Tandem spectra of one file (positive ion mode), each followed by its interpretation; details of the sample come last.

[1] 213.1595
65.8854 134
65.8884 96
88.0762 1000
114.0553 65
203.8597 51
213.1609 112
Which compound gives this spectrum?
Fragments with one fitting formula: 114.0553 C5H8NO2+, 88.0762 C4H10NO+. No formula scored well. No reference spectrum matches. tR 0.1 min.

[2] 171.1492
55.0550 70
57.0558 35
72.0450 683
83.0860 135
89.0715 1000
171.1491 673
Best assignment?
Fragments with one fitting formula: 89.0715 C3H9N2O+, 83.0860 C6H11+. No formula scored well. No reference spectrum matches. tR 0.3 min.

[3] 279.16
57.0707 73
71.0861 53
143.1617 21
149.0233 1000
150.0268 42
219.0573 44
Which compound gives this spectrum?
Fragments with one fitting formula: 149.0233 C8H5O3+, 71.0861 C5H11+. Possible markers: 149.0233 (phthalate). No formula scored well. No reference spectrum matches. tR 0.4 min.

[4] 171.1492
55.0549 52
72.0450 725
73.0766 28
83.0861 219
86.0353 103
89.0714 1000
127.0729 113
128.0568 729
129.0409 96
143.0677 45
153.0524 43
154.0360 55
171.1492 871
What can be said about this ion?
Fragments with one fitting formula: 89.0714 C3H9N2O+, 83.0861 C6H11+. No formula scored well. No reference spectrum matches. tR 0.8 min.

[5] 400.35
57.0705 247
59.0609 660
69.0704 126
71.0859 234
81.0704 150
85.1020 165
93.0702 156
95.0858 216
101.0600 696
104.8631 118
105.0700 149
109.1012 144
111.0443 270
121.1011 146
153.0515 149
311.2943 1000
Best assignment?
C24H47O4+; most likely C24H46O4 as [M+H]+. No structure assigned. What was isolated is the M+1 isotope of that ion. tR 0.8 min.

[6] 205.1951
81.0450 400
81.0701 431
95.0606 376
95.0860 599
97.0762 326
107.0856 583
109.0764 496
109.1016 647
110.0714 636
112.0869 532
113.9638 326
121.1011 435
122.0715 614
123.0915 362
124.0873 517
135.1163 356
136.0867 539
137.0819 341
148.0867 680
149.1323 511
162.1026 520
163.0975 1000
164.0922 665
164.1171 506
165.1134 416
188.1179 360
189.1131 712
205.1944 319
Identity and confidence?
Fragments with one fitting formula: 149.1323 C11H17+, 109.1016 C8H13+, 107.0856 C8H11+, 95.0860 C7H11+, 81.0701 C6H9+. No formula scored well. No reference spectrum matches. tR 0.8 min.

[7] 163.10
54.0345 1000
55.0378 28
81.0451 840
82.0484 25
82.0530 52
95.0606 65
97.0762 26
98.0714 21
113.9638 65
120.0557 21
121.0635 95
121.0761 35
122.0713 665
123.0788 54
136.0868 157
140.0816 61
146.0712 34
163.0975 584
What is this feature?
Fragments with one fitting formula: 95.0606 C5H7N2+, 81.0451 C4H5N2+. No formula scored well. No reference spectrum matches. tR 0.8 min.

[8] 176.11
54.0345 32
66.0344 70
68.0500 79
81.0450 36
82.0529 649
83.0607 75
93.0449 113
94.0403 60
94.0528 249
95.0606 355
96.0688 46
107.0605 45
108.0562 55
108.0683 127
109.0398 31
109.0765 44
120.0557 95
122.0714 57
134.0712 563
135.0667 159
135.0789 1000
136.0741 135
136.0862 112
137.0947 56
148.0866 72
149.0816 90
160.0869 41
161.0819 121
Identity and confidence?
No formula scored well. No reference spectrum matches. tR 0.8 min.

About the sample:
Organism: Euphorbiaceae
Acquired on: Q-Exactive Plus
Preparation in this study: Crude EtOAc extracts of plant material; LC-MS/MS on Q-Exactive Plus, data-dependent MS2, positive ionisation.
Extract: ethyl acetate
Setting: New Caledonia
Material: plant crude extract
Method: Q-Exactive Plus, ddMS2, positive mode
Dataset: New Caledonian Euphorbiaceae part2
